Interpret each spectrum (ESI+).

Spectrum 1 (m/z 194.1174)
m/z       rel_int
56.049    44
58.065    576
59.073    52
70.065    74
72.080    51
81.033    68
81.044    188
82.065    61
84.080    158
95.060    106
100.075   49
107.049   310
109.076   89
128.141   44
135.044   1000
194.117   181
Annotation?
[M]+ of C11H16NO2; best candidate, uncertain: (4-carboxyphenyl)methyl-trimethylazanium, C[N+](C)(C)Cc1ccc(C(=O)O)cc1. Confidence 0.54. Elutes at 0.7 min.
Peak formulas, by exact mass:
194.117 C11H16NO2+ (precursor)
135.044 C8H7O2+ loss of C3H9N
107.049 C7H7O+ loss of C4H9NO
100.075 C5H10NO+ loss of C6H6O
84.080 C5H10N+ loss of C6H6O2
82.065 C5H8N+ loss of C6H8O2
81.033 C5H5O+ loss of C6H11NO
72.080 C4H10N+ loss of C7H6O2
70.065 C4H8N+ loss of C7H8O2
58.065 C3H8N+ loss of C8H8O2
56.049 C3H6N+ loss of C8H10O2
Ranked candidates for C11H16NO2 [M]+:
54% (4-carboxyphenyl)methyl-trimethylazanium, C[N+](C)(C)Cc1ccc(C(=O)O)cc1
6% (3-carboxyphenyl)methyl-trimethylazanium, C[N+](C)(C)Cc1cccc(C(=O)O)c1
40% other

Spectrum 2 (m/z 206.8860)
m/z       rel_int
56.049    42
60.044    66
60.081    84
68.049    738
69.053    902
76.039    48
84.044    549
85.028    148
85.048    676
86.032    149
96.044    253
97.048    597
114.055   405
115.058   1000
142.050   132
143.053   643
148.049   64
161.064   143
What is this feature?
Formula: undetermined. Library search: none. Elutes at 0.8 min.

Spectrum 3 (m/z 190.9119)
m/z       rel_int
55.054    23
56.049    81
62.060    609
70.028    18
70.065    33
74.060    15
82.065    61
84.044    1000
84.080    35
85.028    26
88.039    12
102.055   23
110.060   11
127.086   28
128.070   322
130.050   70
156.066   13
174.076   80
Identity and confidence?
Formula: undetermined. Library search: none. Elutes at 0.8 min.

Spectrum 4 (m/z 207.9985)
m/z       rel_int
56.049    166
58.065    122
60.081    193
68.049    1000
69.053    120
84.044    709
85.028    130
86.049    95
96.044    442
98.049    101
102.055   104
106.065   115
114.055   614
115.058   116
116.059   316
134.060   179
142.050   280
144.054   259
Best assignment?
Low-mass fragments fit 96.044 C5H6NO+, 85.028 C4H5O2+, 84.044 C4H6NO+, 68.049 C4H6N+, 56.049 C3H6N+. Formula: undetermined. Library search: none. Elutes at 0.8 min.

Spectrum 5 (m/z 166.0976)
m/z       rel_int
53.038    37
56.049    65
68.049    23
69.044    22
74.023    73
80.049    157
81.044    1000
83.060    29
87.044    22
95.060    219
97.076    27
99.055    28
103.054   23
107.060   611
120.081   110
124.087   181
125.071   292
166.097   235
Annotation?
Likely formula C8H11N3O ([M+H]+, ion C8H12N3O+). Confidence 0.86. Elutes at 0.8 min.
Peak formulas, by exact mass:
166.097 C8H12N3O+ (precursor)
125.071 C6H9N2O+ loss of C2H3N
124.087 C6H10N3+ loss of C2H2O
107.060 C6H7N2+ loss of C2H5NO
95.060 C5H7N2+ loss of C3H5NO
81.044 C4H5N2+ loss of C4H7NO
80.049 C5H6N+ loss of C3H6N2O
56.049 C3H6N+ loss of C5H6N2O

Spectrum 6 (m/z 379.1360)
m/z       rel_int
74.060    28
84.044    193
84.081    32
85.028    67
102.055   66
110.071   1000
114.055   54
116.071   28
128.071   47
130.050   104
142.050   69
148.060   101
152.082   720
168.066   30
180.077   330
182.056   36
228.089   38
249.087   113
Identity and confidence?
Formula candidates: C15H19N6O6+, score 0.55. If right, neutral C15H18N6O6, [M+H]+. Under C15H19N6O6+: assigned ions: 180.077 C8H10N3O2+, 152.082 C7H10N3O+, 148.060 C5H10NO4+, 142.050 C6H8NO3+, 130.050 C5H8NO3+, 128.071 C6H10NO2+, 114.055 C5H8NO2+, 110.071 C5H8N3+, 102.055 C4H8NO2+, 85.028 C4H5O2+, 84.044 C4H6NO+. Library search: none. Elutes at 0.9 min.

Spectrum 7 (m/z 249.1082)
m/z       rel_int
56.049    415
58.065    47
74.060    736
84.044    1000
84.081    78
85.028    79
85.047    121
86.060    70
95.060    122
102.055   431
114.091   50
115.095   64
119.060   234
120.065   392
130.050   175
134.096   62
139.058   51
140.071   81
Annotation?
Likely gamma-glutamylthreonine, CC(O)C(NC(=O)CCC(N)C(=O)O)C(=O)O (C9H16N2O6, [M+H]+). Likely class: Carboxylic acids and derivatives. Confidence 0.74. Elutes at 0.9 min.
Peak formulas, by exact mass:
140.071 C7H10NO2+ loss of C2H7NO4
130.050 C5H8NO3+ (piece *C(=O)CCC(N)C(=O)O)
120.065 C4H10NO3+ (piece *NC(C(=O)O)C(C)O)
119.060 C7H7N2+ loss of C2H10O6
114.091 C6H12NO+ loss of C3H5NO5
102.055 C4H8NO2+ (piece *CCC(N)C(=O)O)
95.060 C5H7N2+ loss of C4H10O6
86.060 C4H8NO+ loss of C5H9NO5
85.028 C4H5O2+ loss of C5H12N2O4
84.081 C5H10N+ loss of C4H7NO6
84.044 C4H6NO+ loss of C5H11NO5
74.060 C3H8NO+ loss of C6H9NO5
58.065 C3H8N+ loss of C6H9NO6
56.049 C3H6N+ loss of C6H11NO6
Ranked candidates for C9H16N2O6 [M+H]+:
74% gamma-glutamylthreonine, CC(O)C(NC(=O)CCC(N)C(=O)O)C(=O)O
26% other

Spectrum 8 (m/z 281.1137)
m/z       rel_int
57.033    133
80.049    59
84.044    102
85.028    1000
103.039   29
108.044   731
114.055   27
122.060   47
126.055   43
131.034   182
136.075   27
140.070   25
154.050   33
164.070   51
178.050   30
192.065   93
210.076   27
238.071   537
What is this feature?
Ion formula probably C13H17N2O5+. Confidence 0.63. Elutes at 0.9 min.
Peak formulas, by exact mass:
238.071 C11H12NO5+ loss of C2H5N
192.065 C10H10NO3+ loss of C3H7NO2
164.070 C9H10NO2+ loss of C4H7NO3
131.034 C5H7O4+ loss of C8H10N2O
126.055 C6H8NO2+ loss of C7H9NO3
122.060 C7H8NO+ loss of C6H9NO4
108.044 C6H6NO+ loss of C7H11NO4
85.028 C4H5O2+ loss of C9H12N2O3
84.044 C4H6NO+ loss of C9H11NO4
80.049 C5H6N+
57.033 C3H5O+

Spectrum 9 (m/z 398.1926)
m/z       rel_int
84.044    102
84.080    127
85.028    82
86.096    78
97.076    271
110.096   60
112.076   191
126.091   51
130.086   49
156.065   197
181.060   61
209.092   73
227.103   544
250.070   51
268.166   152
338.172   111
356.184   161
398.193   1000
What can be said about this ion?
Ion formula probably C18H28N3O7+. Confidence 0.89. Elutes at 0.9 min.
Peak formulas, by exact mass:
398.193 C18H28N3O7+ (precursor)
268.166 C13H22N3O3+ loss of C5H6O4
250.070 C12H12NO5+ loss of C6H16N2O2
227.103 C10H15N2O4+ loss of C8H13NO3
209.092 C10H13N2O3+ loss of C8H15NO4
181.060 C8H9N2O3+
156.065 C7H10NO3+
130.086 C6H12NO2+
126.091 C7H12NO+
112.076 C6H10NO+
110.096 C7H12N+
97.076 C5H9N2+
86.096 C5H12N+
85.028 C4H5O2+
84.080 C5H10N+
84.044 C4H6NO+

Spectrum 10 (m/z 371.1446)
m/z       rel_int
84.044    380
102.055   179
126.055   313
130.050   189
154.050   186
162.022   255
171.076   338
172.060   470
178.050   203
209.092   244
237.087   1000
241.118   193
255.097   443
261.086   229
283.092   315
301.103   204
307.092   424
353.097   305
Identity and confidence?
Mass differences fit C6H10O5 to 209.092. Low-mass fragments fit 172.060 C7H10NO4+, 171.076 C7H11N2O3+, 154.050 C7H8NO3+, 130.050 C5H8NO3+, 126.055 C6H8NO2+, 102.055 C4H8NO2+, 84.044 C4H6NO+. Formula candidates: C16H23N2O8+, score 0.44. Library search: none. Elutes at 0.9 min.

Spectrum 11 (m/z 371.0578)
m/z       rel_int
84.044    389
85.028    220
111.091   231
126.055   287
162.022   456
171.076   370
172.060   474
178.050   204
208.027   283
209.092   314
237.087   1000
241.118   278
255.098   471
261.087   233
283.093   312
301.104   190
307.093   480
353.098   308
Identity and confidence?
Low-mass fragments fit 126.055 C6H8NO2+, 111.091 C6H11N2+, 85.028 C4H5O2+, 84.044 C4H6NO+. Formula: undetermined. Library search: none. Elutes at 0.9 min.

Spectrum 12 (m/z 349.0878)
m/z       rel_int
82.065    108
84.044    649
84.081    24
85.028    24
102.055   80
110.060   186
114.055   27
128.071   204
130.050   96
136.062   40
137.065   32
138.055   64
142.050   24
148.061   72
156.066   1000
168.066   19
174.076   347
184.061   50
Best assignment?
Formula candidates: C12H17N2O10+, score 0.85. If right, neutral C12H16N2O10, [M+H]+. Under C12H17N2O10+: main product ions: 184.061 C8H10NO4+, 174.076 C7H12NO4+, 156.066 C7H10NO3+, 148.061 C5H10NO4+, 138.055 C7H8NO2+, 130.050 C5H8NO3+, 128.071 C6H10NO2+, 110.060 C6H8NO+, 102.055 C4H8NO2+, 84.044 C4H6NO+, 82.065 C5H8N+. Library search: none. Elutes at 1.1 min.

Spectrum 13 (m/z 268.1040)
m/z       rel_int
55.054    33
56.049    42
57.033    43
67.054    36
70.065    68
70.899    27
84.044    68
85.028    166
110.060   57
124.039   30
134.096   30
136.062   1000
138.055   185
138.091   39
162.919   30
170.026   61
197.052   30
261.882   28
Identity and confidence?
Likely Adenosine, Nc1ncnc2c1ncn2C1OC(CO)C(O)C1O (C10H13N5O4, [M+H]+). Confidence 0.73. Elutes at 1.1 min.
Peak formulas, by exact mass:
138.055 C7H8NO2+ loss of C3H6N4O2
136.062 C5H6N5+ protonated adenine
110.060 C6H8NO+ loss of C4H6N4O3
85.028 C4H5O2+ loss of C6H9N5O2
84.044 C4H6NO+ loss of C6H8N4O3
70.065 C4H8N+ loss of C6H6N4O4
57.033 C3H5O+
56.049 C3H6N+
Ranked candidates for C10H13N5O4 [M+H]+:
73% Adenosine, Nc1ncnc2c1ncn2C1OC(CO)C(O)C1O
27% other

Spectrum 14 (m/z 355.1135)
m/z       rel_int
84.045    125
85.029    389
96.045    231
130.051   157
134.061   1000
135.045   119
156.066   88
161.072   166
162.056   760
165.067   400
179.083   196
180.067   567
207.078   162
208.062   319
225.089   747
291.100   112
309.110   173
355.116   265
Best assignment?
Low-mass fragments fit 156.066 C7H10NO3+, 96.045 C5H6NO+, 85.029 C4H5O2+, 84.045 C4H6NO+. Formula: undetermined. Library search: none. Elutes at 1.2 min.

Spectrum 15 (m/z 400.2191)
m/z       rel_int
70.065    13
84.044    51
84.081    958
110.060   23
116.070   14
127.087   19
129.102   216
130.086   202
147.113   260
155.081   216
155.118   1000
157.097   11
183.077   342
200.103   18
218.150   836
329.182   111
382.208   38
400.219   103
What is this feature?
Likely formula C17H29N5O6 ([M+H]+, ion C17H30N5O6+). Confidence 0.73. Elutes at 1.2 min.
Peak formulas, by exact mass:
400.219 C17H30N5O6+ (precursor)
329.182 C14H25N4O5+ loss of C3H5NO
218.150 C9H20N3O3+ loss of C8H10N2O3
183.077 C8H11N2O3+
155.118 C8H15N2O+
155.081 C7H11N2O2+
147.113 C6H15N2O2+
130.086 C6H12NO2+
129.102 C6H13N2O+
84.081 C5H10N+
84.044 C4H6NO+

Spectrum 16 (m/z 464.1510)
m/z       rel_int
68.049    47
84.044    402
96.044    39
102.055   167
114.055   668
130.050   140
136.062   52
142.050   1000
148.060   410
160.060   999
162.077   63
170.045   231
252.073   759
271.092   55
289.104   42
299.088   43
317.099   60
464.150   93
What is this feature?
Ion formula probably C17H26N3O12+. Confidence 0.51. Elutes at 1.2 min.
Peak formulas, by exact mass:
464.150 C17H26N3O12+ (precursor)
299.088 C12H15N2O7+ loss of C5H11NO5
289.104 C11H17N2O7+ loss of C6H9NO5
271.092 C11H15N2O6+ loss of C6H11NO6
252.073 C11H12N2O5+•
170.045 C7H8NO4+
160.060 C6H10NO4+
148.060 C5H10NO4+
142.050 C6H8NO3+
130.050 C5H8NO3+
114.055 C5H8NO2+
102.055 C4H8NO2+
84.044 C4H6NO+
68.049 C4H6N+

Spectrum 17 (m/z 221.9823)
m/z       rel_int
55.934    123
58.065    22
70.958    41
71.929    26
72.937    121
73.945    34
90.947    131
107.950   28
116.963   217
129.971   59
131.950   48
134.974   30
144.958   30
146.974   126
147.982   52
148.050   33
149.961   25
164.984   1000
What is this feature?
Likely inorganic or metal-containing ion. Confidence 0.80. Elutes at 1.2 min.

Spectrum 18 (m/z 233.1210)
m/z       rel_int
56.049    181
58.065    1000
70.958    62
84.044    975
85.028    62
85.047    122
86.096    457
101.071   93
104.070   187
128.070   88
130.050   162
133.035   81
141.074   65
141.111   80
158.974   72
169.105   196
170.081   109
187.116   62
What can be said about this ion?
Likely formula C10H17NO5 ([M+H]+, ion C10H18NO5+). Likely class: Carboxylic acids and derivatives. What was isolated is the M+1 isotope of that ion. Confidence 0.84. Elutes at 1.2 min.

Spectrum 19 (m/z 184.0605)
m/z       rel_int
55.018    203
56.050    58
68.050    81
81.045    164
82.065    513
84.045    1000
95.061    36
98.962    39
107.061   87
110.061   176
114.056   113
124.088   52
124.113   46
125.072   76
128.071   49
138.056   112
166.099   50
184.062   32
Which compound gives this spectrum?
The ion is C8H10NO4+. This scan alone may not settle the call. Confidence 0.97. Elutes at 1.2 min.
Peak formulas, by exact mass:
184.062 C8H10NO4+ (precursor)
128.071 C6H10NO2+ loss of C2O2
114.056 C5H8NO2+ loss of C3H2O2
110.061 C6H8NO+ loss of C2H2O3
84.045 C4H6NO+ loss of C4H4O3
82.065 C5H8N+ loss of C3H2O4
68.050 C4H6N+ loss of C4H4O4
56.050 C3H6N+ loss of C5H4O4
55.018 C3H3O+ loss of C5H7NO3

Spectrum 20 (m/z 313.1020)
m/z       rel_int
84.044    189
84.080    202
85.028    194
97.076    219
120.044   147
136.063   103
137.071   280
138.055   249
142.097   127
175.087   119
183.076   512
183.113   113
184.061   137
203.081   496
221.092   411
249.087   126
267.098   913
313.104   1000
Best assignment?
Mass differences fit C6H8O6 to 137.071. Formula candidates: C13H17N2O7+, score 0.77. If right, neutral C13H16N2O7, [M+H]+. Under C13H17N2O7+: fragments: 267.098 C12H15N2O5+, 249.087 C12H13N2O4+, 221.092 C11H13N2O3+, 203.081 C11H11N2O2+, 184.061 C8H10NO4+, 183.113 C9H15N2O2+, 183.076 C8H11N2O3+, 175.087 C10H11N2O+, 138.055 C7H8NO2+, 137.071 C7H9N2O+, 120.044 C7H6NO+, 97.076 C5H9N2+, 85.028 C4H5O2+, 84.080 C5H10N+, 84.044 C4H6NO+. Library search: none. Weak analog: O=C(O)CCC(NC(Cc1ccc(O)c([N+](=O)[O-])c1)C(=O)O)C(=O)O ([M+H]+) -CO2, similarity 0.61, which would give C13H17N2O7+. Elutes at 1.2 min.

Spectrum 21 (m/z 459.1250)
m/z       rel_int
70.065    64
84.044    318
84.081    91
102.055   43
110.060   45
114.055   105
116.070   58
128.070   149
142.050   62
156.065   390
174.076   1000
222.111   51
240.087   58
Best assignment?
Formula candidates: C18H23N2O12+, score 0.88. If right, neutral C18H22N2O12, [M+H]+. Under C18H23N2O12+: peaks explained: 240.087 C11H14NO5+, 222.111 C12H16NO3+, 174.076 C7H12NO4+, 156.065 C7H10NO3+, 142.050 C6H8NO3+, 128.070 C6H10NO2+, 116.070 C5H10NO2+, 114.055 C5H8NO2+, 110.060 C6H8NO+, 102.055 C4H8NO2+, 84.081 C5H10N+, 84.044 C4H6NO+, 70.065 C4H8N+. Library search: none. Elutes at 1.2 min.

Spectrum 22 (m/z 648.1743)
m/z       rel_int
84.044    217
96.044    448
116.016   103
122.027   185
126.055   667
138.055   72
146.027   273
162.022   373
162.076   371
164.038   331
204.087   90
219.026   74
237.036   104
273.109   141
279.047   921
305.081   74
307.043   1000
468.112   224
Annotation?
Low-mass fragments fit 162.076 C6H12NO4+, 138.055 C7H8NO2+, 126.055 C6H8NO2+, 96.044 C5H6NO+, 84.044 C4H6NO+. Formula: undetermined. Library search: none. Elutes at 1.3 min.

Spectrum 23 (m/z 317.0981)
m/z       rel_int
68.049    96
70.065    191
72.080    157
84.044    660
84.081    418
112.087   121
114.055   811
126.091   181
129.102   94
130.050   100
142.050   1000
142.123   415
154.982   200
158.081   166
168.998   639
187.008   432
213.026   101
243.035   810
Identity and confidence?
Likely formula C12H16N2O8 ([M+H]+, ion C12H17N2O8+). Likely class: Carboxylic acids and derivatives. Confidence 0.86. Elutes at 1.3 min.
Peak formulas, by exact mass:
213.026 C8H7NO6+•
168.998 C3H5O8+ loss of C9H12N2
158.081 C7H12NO3+ loss of C5H5NO5
154.982 C2H3O8+ loss of C10H14N2
142.050 C6H8NO3+ loss of C6H9NO5
130.050 C5H8NO3+ loss of C7H9NO5
129.102 C6H13N2O+ loss of C6H4O7
126.091 C7H12NO+ loss of C5H5NO7
114.055 C5H8NO2+
84.081 C5H10N+
84.044 C4H6NO+
72.080 C4H10N+
70.065 C4H8N+
68.049 C4H6N+
Ranked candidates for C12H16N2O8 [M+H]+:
16% O=C(O)CCC(NC(=O)CN1C(=O)CCC1C(=O)O)C(=O)O (in silico)
4% O=C(O)CCC(NC(=O)C1CCC(=O)N1CC(=O)O)C(=O)O (in silico)
80% other

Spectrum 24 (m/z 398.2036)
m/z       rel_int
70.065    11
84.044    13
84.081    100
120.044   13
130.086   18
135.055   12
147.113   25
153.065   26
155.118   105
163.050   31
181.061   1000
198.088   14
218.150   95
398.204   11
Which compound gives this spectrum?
Low-mass fragments fit 155.118 C8H15N2O+, 84.081 C5H10N+. Formula candidates: C17H28N5O6+, score 0.31. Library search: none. Elutes at 1.3 min.

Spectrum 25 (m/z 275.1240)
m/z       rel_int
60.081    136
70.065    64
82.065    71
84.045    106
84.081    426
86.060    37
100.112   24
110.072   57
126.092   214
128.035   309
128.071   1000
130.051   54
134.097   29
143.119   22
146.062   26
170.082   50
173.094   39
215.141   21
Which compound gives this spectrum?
Likely formula C11H18N2O6 ([M+H]+, ion C11H19N2O6+). Likely class: Carboxylic acids and derivatives. This scan alone may not settle the call. Confidence 0.92. Elutes at 1.3 min.
Peak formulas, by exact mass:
130.051 C5H8NO3+ loss of C6H11NO3
128.071 C6H10NO2+ loss of C5H9NO4
128.035 C5H6NO3+ loss of C6H13NO3
126.092 C7H12NO+ loss of C4H7NO5
84.081 C5H10N+ loss of C6H9NO6
84.045 C4H6NO+ loss of C7H13NO5
82.065 C5H8N+ loss of C6H11NO6
70.065 C4H8N+
60.081 C3H10N+

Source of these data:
Organism or sample type: Amycolatopsis japonicum
Mass spectrometer: Orbitrap ID-X
Preparation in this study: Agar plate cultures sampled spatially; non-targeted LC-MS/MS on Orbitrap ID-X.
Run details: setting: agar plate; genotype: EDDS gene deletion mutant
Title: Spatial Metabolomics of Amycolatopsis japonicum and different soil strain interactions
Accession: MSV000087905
